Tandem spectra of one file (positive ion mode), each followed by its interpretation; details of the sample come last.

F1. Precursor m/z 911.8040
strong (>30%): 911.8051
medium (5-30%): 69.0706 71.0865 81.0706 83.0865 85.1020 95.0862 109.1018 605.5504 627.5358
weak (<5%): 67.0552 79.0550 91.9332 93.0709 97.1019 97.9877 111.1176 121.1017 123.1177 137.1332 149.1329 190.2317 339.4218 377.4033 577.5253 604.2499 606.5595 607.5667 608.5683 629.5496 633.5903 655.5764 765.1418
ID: C57H108NaO6+; most likely C57H108O6 as [M+Na]+. No structure assigned. Class: Glycerolipids. (p = 0.77). Retention 17.4 min.
Peak formulas, by exact mass: 67.0552 = C5H7+ | 69.0706 = C5H9+ | 71.0865 = C5H11+ | 79.0550 = C6H7+ | 81.0706 = C6H9+ | 83.0865 = C6H11+ | 85.1020 = C6H13+ | 93.0709 = C7H9+ | 95.0862 = C7H11+ | 97.1019 = C7H13+ | 109.1018 = C8H13+ | 111.1176 = C8H15+ | 121.1017 = C9H13+ | 123.1177 = C9H15+ | 137.1332 = C10H17+ | 149.1329 = C11H17+ | 577.5253 = C37H69O4+ | 627.5358 = C39H72NaO4+ | 911.8051 = precursor

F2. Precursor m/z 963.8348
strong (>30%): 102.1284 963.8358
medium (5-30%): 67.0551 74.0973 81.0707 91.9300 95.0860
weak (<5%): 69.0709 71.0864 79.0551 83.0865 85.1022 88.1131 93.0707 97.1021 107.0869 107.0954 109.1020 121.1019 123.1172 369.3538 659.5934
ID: Best ion formula, uncertain: C61H112NaO6+. Retention 17.4 min.

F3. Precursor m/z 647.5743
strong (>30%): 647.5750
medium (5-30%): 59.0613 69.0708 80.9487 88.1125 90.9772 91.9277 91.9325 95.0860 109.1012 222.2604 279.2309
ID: Ion formula C43H76NaO2+; adduct and structure open. This scan alone may not settle the call. Retention 17.4 min.

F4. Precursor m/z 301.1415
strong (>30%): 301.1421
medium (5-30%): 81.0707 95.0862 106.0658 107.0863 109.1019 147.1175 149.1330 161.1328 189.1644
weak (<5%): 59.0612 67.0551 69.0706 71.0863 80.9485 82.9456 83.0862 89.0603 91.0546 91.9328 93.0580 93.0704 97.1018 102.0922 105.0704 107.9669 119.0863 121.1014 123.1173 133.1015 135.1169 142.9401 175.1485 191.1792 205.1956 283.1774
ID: Best ion formula, uncertain: C13H21N2O6+. The call may need more than this one scan. (p = 0.69). Retention 17.4 min.
Peak formulas, by exact mass: 59.0612 = C2H7N2+ | 67.0551 = C5H7+ | 69.0706 = C5H9+ | 71.0863 = C5H11+ | 81.0707 = C6H9+ | 83.0862 = C6H11+ | 89.0603 = C4H9O2+ | 91.0546 = C7H7+ | 93.0580 = C6H7N+• | 93.0704 = C7H9+ | 95.0862 = C7H11+ | 97.1018 = C7H13+ | 102.0922 = C5H12NO+ | 105.0704 = C8H9+ | 106.0658 = C7H8N+ | 107.0863 = C8H11+ | 109.1019 = C8H13+ | 119.0863 = C9H11+ | 121.1014 = C9H13+ | 123.1173 = C9H15+ | 133.1015 = C10H13+ | 135.1169 = C10H15+ | 147.1175 = C11H15+ | 149.1330 = C11H17+ | 161.1328 = C12H17+ | 301.1421 = precursor

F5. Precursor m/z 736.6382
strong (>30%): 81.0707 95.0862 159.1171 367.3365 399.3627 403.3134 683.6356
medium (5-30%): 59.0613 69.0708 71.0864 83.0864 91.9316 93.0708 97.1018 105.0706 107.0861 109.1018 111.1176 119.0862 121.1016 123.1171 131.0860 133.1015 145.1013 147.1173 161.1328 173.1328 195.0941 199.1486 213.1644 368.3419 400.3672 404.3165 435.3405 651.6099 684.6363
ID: Low-mass fragments fit 147.1173 C11H15+, 133.1015 C10H13+, 131.0860 C10H11+, 123.1171 C9H15+, 121.1016 C9H13+, 119.0862 C9H11+, 111.1176 C8H15+, 109.1018 C8H13+, 107.0861 C8H11+, 105.0706 C8H9+, 97.1018 C7H13+, 95.0862 C7H11+, 93.0708 C7H9+, 83.0864 C6H11+, 81.0707 C6H9+, 71.0864 C5H11+, 69.0708 C5H9+, 59.0613 C2H7N2+. Retention 17.4 min.

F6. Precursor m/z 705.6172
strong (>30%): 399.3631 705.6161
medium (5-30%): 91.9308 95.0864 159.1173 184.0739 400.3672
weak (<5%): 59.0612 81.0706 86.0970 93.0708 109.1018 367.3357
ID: Best ion formula, uncertain: C46H82NaO3+. (p = 0.58). Retention 17.4 min.
Peak formulas, by exact mass: 81.0706 = C6H9+ | 95.0864 = C7H11+ | 159.1173 = C12H15+ | 705.6161 = precursor

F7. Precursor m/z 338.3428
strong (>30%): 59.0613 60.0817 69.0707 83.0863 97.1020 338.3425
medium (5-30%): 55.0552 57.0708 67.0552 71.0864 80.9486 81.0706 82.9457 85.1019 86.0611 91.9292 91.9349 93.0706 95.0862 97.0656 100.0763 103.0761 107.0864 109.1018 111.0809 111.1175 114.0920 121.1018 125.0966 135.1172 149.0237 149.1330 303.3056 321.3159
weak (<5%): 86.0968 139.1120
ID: C22H44NO+; most likely C22H43NO as [M+H]+. No structure assigned. (p = 0.80). Retention 17.4 min.
Peak formulas, by exact mass: 55.0552 = C4H7+ | 57.0708 = C4H9+ | 60.0817 = C3H10N+ | 67.0552 = C5H7+ | 69.0707 = C5H9+ | 71.0864 = C5H11+ | 81.0706 = C6H9+ | 83.0863 = C6H11+ | 85.1019 = C6H13+ | 86.0611 = C4H8NO+ | 86.0968 = C5H12N+ | 93.0706 = C7H9+ | 95.0862 = C7H11+ | 97.0656 = C6H9O+ | 97.1020 = C7H13+ | 100.0763 = C5H10NO+ | 107.0864 = C8H11+ | 109.1018 = C8H13+ | 111.0809 = C7H11O+ | 111.1175 = C8H15+ | 114.0920 = C6H12NO+ | 121.1018 = C9H13+ | 125.0966 = C8H13O+ | 135.1172 = C10H15+ | 139.1120 = C9H15O+ | 149.1330 = C11H17+ | 303.3056 = C22H39+ | 321.3159 = C22H41O+ | 338.3425 = precursor

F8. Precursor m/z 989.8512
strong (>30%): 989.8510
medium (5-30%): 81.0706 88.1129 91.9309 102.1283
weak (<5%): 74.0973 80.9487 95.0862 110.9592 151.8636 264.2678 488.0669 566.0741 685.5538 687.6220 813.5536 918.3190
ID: Ion formula C63H114NaO6+; adduct and structure open. This scan alone may not settle the call. Retention 17.5 min.

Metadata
Source: Homo sapiens
Mass spectrometer: Q-Exactive
Preparation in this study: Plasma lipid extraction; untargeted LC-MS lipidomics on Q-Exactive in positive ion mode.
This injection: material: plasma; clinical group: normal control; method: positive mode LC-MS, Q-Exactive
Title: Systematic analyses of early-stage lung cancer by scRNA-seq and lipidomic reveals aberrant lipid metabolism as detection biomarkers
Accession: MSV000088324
